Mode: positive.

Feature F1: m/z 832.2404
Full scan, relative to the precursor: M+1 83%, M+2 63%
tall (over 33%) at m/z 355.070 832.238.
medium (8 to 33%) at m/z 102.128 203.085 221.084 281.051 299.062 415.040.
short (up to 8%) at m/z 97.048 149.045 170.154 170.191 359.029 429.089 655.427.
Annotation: No confident match or formula. Elutes at 787 s. Energy setting: 21.

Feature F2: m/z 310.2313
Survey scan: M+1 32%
tall (over 33%) at m/z 207.186 [C13H23N2+ (loss of C4H9NS)] 310.231 [C17H32N3S+ (precursor)].
medium (8 to 33%) at m/z 125.107 [C7H13N2+ (loss of C10H19NS)].
short (up to 8%) at m/z 98.864.
Annotation: The ion is C17H32N3S+. A better scan would help confirm this. Elutes at 787 s. Energy setting: 21.

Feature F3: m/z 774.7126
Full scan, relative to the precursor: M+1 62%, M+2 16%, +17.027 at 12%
tall (over 33%) at m/z 369.352 [C27H45+].
medium (8 to 33%) at m/z 774.711 [C53H92NO2+ (precursor)].
short (up to 8%) at m/z 135.117 147.117 [C11H15+] 149.133 243.210 258.736 369.322 370.354 615.344.
Annotation: A weak lead: CE 26:4, C53H88O2, [M+NH4]+. Elutes at 787 s. Energy setting: 21.

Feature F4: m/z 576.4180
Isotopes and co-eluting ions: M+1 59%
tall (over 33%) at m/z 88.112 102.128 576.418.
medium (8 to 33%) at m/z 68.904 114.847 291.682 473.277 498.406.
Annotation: Candidate ion formulas, none certain: C34H59NO4P+ (58% of fragment height). Elutes at 789 s. Energy setting: 21.

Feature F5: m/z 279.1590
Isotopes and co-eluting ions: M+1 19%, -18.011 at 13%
tall (over 33%) at m/z 149.023 [C8H5O3+ (loss of C8H18O)] 167.034 [C8H7O4+ (loss of C8H16)].
medium (8 to 33%) at m/z 71.086 [C5H11+].
short (up to 8%) at m/z 57.070 [C4H9+] 279.159 [C16H23O4+ (precursor)].
Annotation: [M+H]+ of C16H22O4; best candidate, uncertain: MEHP, CCCCC(CC)COC(=O)c1ccccc1C(=O)O. Elutes at 790 s. Energy setting: 21.
Chance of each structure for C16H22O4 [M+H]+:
- MEHP, CCCCC(CC)COC(=O)c1ccccc1C(=O)O 0.67
- Octyl hydrogen phthalate, CCCCCCCCOC(=O)c1ccccc1C(=O)O 0.04
- none of these 0.29

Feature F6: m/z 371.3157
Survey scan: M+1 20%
tall (over 33%) at m/z 111.044 [C6H7O2+] 129.055 [C6H9O3+] 355.070.
medium (8 to 33%) at m/z 57.070 [C4H9+] 69.030 71.085 [C5H11+] 73.047 89.060 101.060 [C5H9O2+] 147.065 [C6H11O4+] 169.957 171.102 [C9H15O3+] 171.920 237.152 259.190 [C14H27O4+ (loss of C8H16)] 285.010 356.071 371.316 [C22H43O4+ (precursor)].
Annotation: [M+H]+ of C22H42O4; best candidate, uncertain: Di(2-ethylhexyl) adipate, CCCCC(CC)COC(=O)CCCCC(=O)OCC(CC)CCCC. Elutes at 790 s. Energy setting: 21.
Chance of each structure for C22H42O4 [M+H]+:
- Di(2-ethylhexyl) adipate, CCCCC(CC)COC(=O)CCCCC(=O)OCC(CC)CCCC 0.69
- Dioctyl adipate, CCCCCCCCOC(=O)CCCCC(=O)OCCCCCCCC 0.07
- none of these 0.24

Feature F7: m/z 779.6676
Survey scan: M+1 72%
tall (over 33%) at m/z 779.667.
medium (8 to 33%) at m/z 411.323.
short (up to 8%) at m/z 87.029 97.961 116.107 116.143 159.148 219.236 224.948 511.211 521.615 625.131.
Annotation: Tentative composition C53H88NaO2+. This ion alone may not settle the call. Elutes at 790 s. Energy setting: 21.

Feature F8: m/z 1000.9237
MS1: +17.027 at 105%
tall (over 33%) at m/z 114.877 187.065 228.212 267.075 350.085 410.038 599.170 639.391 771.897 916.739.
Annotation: Tentative composition C64H122NO6+. A better scan would help confirm this. Much of the strong signal is not assigned to this ion. Elutes at 791 s. Energy setting: 21.

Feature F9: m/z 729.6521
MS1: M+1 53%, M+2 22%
tall (over 33%) at m/z 729.651 [C49H86NaO2+ (precursor)].
medium (8 to 33%) at m/z 361.308 [C22H42NaO2+].
short (up to 8%) at m/z 202.090 355.196 369.353 453.044 687.621.
Annotation: A weak lead: CE 22:1, C49H86O2, [M+Na]+. This ion alone may not settle the call. Elutes at 794 s. Energy setting: 21.

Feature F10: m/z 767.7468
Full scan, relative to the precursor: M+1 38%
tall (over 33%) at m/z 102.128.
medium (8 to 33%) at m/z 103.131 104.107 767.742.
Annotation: Tentative composition C52H96NO2+. The selected precursor is its M+1 isotope peak. Elutes at 794 s. Energy setting: 21.

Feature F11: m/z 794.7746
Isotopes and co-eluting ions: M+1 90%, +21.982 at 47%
tall (over 33%) at m/z 88.112 [C5H14N+].
medium (8 to 33%) at m/z 84.940 128.887 132.138 [C7H18NO+] 143.103.
Annotation: Tentative composition C54H100NO2+. Elutes at 794 s. Energy setting: 21.

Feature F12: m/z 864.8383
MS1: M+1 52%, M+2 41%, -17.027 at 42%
tall (over 33%) at m/z 565.554 [C37H73O3+] 591.569 [C39H75O3+].
medium (8 to 33%) at m/z 202.180 [C11H24NO2+] 454.831 645.884 836.364.
Annotation: Tentative composition C55H110NO5+. Elutes at 795 s. Energy setting: 21.

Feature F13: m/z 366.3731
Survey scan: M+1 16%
tall (over 33%) at m/z 366.373 [C24H48NO+ (precursor)].
short (up to 8%) at m/z 67.019 [C4H3O+] 117.014 130.154 158.920 284.295 [C18H38NO+ (loss of C6H10)] 298.208 300.829.
Annotation: Tentative composition C24H48NO+. Elutes at 796 s. Energy setting: 21.
Chance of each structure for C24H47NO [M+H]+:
- N-cyclohexyloctadecanamide, CCCCCCCCCCCCCCCCCC(=O)NC1CCCCC1 0.12
- none of these 0.88

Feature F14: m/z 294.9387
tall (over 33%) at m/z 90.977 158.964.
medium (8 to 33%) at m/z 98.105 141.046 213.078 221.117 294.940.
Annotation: Likely salt cluster ion: C4O4F6Na3+. Elutes at 796 s. Energy setting: 21.

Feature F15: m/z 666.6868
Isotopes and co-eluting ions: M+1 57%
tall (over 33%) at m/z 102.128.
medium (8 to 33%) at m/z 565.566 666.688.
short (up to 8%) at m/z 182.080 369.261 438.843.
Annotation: Candidate ion formulas, none certain: C42H88N3O2+ (68% of fragment height). Elutes at 797 s. Energy setting: 21.

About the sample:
Sample origin: Homo sapiens; human cytomegalovirus
Instrument: Thermo Orbitrap Exploris 240
Study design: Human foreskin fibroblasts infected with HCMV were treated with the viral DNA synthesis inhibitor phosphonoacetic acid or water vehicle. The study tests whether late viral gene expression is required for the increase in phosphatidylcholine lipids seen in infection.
Time: 72 hours post infection
Material: cultured primary fibroblast cells
Dose: 100 ug/mL
Treatment: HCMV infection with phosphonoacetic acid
Method: positive mode, reversed phase C18
Strain: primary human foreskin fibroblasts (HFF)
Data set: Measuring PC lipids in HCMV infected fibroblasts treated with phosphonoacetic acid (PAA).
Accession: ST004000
